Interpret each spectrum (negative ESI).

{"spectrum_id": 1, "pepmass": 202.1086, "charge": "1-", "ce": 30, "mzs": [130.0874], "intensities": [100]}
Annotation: C9H16NO4-; most likely C9H17NO4 as [M-H]-. No structure assigned. Likely class: Carboxylic acids and derivatives. A better scan would help confirm this. RT = 66 s.
Candidates for C9H17NO4 [M-H]-, with the chance of each: 2-(2-carboxyethylamino)-4-methylpentanoic acid, CC(C)CC(NCCC(=O)O)C(=O)O 9%; 2-(2-carboxyethylamino)-3-methylpentanoic acid, CCC(C)C(NCCC(=O)O)C(=O)O 4%; something else 87%
Assigned peaks: m/z 130.0874 C6H12NO2- loss of C3H4O2

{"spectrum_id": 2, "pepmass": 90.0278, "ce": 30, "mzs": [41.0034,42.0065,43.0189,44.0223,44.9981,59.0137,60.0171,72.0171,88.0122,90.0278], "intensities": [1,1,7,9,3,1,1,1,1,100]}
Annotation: Ion formula C3H5O3-; adduct and structure open. What was isolated is the M+1 isotope of that ion. RT = 71 s

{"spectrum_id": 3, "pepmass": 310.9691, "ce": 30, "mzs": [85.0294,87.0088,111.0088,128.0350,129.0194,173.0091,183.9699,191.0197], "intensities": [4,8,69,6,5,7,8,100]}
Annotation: Ion formula C6H8NaO11S-; adduct and structure open. This ion alone may not settle the call. Much of the strong signal is not assigned to this ion. RT = 59 s

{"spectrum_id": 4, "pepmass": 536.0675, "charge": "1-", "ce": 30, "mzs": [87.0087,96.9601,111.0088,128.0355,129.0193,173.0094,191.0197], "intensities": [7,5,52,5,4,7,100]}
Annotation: C16H19N5O14P-; most likely C16H20N5O14P as [M-H]-. No structure assigned. RT = 61 s.
Candidates for C16H20N5O14P [M-H]-, with the chance of each: Nc1nc2c(ncn2C2OC(COP(=O)(O)OC(=O)CC(O)(CC(=O)O)C(=O)O)C(O)C2O)c(=O)[nH]1 (in silico) 16%; something else 84%
Assigned peaks: m/z 191.0197 C6H7O7-; m/z 173.0094 C6H5O6-; m/z 128.0355 C5H6NO3-; m/z 111.0088 C5H3O3-; m/z 87.0087 C3H3O3-

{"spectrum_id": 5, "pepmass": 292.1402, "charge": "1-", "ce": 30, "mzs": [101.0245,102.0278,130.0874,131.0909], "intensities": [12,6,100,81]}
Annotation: C12H22NO7-; most likely C12H23NO7 as [M-H]-. No structure assigned. RT = 66 s.
Assigned peaks: m/z 130.0874 C6H12NO2-; m/z 101.0245 C4H5O3-

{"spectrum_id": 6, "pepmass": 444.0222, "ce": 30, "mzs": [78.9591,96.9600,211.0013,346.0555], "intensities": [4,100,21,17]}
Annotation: Likely inorganic or metal-containing ion. RT = 58 s

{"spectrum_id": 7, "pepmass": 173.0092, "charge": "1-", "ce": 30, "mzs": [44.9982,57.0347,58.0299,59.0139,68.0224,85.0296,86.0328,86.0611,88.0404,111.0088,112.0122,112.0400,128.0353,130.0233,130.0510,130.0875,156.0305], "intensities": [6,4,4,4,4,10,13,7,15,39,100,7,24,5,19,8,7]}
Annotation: C6H5O6-; most likely C6H6O6 as [M-H]-. No structure assigned. Much of the strong signal is not assigned to this ion. RT = 57 s

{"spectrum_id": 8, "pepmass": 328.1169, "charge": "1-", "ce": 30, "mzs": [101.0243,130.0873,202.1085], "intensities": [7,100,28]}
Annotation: Ion formula probably C12H23ClNO7-. RT = 69 s.
Assigned peaks: m/z 202.1085 C9H16NO4-; m/z 130.0873 C6H12NO2-; m/z 101.0243 C4H5O3-

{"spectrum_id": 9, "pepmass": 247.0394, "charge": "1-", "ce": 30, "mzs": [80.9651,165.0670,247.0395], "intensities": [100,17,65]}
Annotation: C8H11N2O5S-; most likely C8H12N2O5S as [M-H]-. No structure assigned. RT = 74 s.
Assigned peaks: m/z 247.0395 precursor; m/z 165.0670 C8H9N2O2- loss of H2O3S; m/z 80.9651 HO3S-

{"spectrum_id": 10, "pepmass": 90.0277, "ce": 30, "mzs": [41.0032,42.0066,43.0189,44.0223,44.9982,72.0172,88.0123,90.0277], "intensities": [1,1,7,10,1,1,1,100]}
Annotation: Ion formula C3H5O3-; adduct and structure open. What was isolated is the M+1 isotope of that ion. RT = 63 s

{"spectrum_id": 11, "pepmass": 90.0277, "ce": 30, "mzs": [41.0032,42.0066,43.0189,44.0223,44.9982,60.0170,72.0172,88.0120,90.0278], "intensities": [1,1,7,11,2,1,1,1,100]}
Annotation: Ion formula C3H5O3-; adduct and structure open. What was isolated is the M+1 isotope of that ion. RT = 67 s

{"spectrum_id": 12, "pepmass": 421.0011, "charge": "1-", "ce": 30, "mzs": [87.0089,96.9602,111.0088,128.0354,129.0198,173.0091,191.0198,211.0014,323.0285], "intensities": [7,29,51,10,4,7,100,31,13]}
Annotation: Small ions: 173.0091 C6H5O6-, 128.0354 C5H6NO3-, 111.0088 C5H3O3-, 87.0089 C3H3O3-. No formula scored well. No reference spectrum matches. RT = 59 s

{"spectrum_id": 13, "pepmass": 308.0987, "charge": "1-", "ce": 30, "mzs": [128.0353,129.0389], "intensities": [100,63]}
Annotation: Ion formula probably C11H18NO9-. RT = 60 s.
Assigned peaks: m/z 128.0353 C5H6NO3-

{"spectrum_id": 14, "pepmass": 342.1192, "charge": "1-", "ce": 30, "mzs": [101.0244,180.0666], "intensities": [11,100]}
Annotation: C15H20NO8-; most likely C15H21NO8 as [M-H]-. No structure assigned. RT = 65 s.
Candidates for C15H21NO8 [M-H]-, with the chance of each: beta-Glucopyranosyl-O-tyrosine, NC(Cc1ccc(OC2OC(CO)C(O)C(O)C2O)cc1)C(=O)O 6%; NC(Cc1ccc(O)cc1)C(=O)OCC1(O)OC(CO)C(O)C1O 5%; something else 89%
Assigned peaks: m/z 180.0666 C9H10NO3-; m/z 101.0244 C4H5O3-

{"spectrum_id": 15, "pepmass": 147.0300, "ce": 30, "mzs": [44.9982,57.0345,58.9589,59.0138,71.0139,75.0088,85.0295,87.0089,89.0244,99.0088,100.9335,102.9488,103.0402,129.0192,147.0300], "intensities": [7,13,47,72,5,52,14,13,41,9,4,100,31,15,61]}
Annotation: Ion formula C5H7O5-; adduct and structure open. RT = 75 s.
Assigned peaks: m/z 147.0300 precursor; m/z 129.0192 C5H5O4- loss of H2O; m/z 103.0402 C4H7O3- loss of CO2; m/z 99.0088 C4H3O3- loss of CH4O2; m/z 89.0244 C3H5O3- loss of C2H2O2; m/z 87.0089 C3H3O3- loss of C2H4O2; m/z 85.0295 C4H5O2- loss of CH2O3; m/z 75.0088 C2H3O3- loss of C3H4O2; m/z 71.0139 C3H3O2- loss of C2H4O3; m/z 59.0138 C2H3O2- loss of C3H4O3; m/z 57.0345 C3H5O- loss of C2H2O4; m/z 44.9982 CHO2-

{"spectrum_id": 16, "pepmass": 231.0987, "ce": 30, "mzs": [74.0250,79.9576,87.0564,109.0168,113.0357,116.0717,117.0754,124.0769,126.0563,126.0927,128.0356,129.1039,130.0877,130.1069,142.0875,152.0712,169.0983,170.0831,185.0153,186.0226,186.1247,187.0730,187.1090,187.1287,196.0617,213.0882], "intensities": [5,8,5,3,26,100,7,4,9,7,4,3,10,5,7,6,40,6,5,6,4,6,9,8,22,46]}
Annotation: [M-H]- of C9H16N2O5; probably Aspartyl-Valine, CC(C)C(NC(=O)C(N)CC(=O)O)C(=O)O or a near isomer. Likely class: Carboxylic acids and derivatives. RT = 74 s.
Candidates for C9H16N2O5 [M-H]-, with the chance of each: Aspartyl-Valine, CC(C)C(NC(=O)C(N)CC(=O)O)C(=O)O 77%; something else 23%
Assigned peaks: m/z 213.0882 C9H13N2O4- loss of H2O; m/z 196.0617 C9H10NO4- loss of H2O + NH3; m/z 187.1090 C8H15N2O3- loss of CO2; m/z 187.0730 C7H11N2O4- loss of C2H4O; m/z 170.0831 C8H12NO3- loss of CH3NO2; m/z 169.0983 C8H13N2O2- loss of CH2O3; m/z 152.0712 C8H10NO2- loss of CH5NO3; m/z 142.0875 C7H12NO2- loss of C2H3NO3; m/z 130.0877 C6H12NO2-; m/z 128.0356 C5H6NO3-; m/z 126.0927 C7H12NO-; m/z 126.0563 C6H8NO2-; m/z 116.0717 C5H10NO2-; m/z 113.0357 C4H5N2O2-; m/z 87.0564 C3H7N2O-; m/z 74.0250 C2H4NO2-

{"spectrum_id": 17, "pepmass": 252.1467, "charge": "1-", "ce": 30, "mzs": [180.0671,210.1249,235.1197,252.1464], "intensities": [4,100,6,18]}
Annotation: [M-H]- of C11H19N5O2; a weak lead is Verpacamide A, NC(N)=NCCCC1NC(=O)C2CCCN2C1=O or something close to it. Likely class: Carboxylic acids and derivatives. RT = 70 s.
Candidates for C11H19N5O2 [M-H]-, with the chance of each: Verpacamide A, NC(N)=NCCCC1NC(=O)C2CCCN2C1=O 60%; something else 40%
Assigned peaks: m/z 252.1464 precursor; m/z 235.1197 C11H15N4O2- loss of NH3; m/z 210.1249 C10H16N3O2- loss of CH2N2

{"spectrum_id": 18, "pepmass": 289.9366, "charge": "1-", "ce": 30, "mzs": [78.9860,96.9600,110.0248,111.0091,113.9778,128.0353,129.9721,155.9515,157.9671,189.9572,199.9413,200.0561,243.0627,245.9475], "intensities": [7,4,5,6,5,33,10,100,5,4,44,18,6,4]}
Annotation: No formula scored well. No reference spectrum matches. RT = 63 s

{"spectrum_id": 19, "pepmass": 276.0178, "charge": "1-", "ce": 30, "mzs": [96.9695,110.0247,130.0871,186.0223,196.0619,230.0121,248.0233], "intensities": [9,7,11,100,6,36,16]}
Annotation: Ion formula probably C9H10NO7S-. RT = 75 s.
Assigned peaks: m/z 248.0233 C8H10NO6S- loss of CO; m/z 230.0121 C8H8NO5S- loss of CH2O2; m/z 196.0619 C9H10NO4- loss of SO3; m/z 186.0223 C7H8NO3S- loss of C2H2O4; m/z 110.0247 C5H4NO2-

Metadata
Species: Lacticaseibacillus casei
Mass spectrometer: Thermo Orbitrap Exploris 120
Study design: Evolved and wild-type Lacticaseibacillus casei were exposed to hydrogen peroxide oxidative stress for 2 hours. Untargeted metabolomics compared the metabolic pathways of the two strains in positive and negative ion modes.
This injection: time: 2 hours; method: negative ion mode, reversed phase; dose: 1.5 mM; genotype: wild type; treatment: hydrogen peroxide oxidative stress; medium: MRS; material: bacterial cells
Dataset: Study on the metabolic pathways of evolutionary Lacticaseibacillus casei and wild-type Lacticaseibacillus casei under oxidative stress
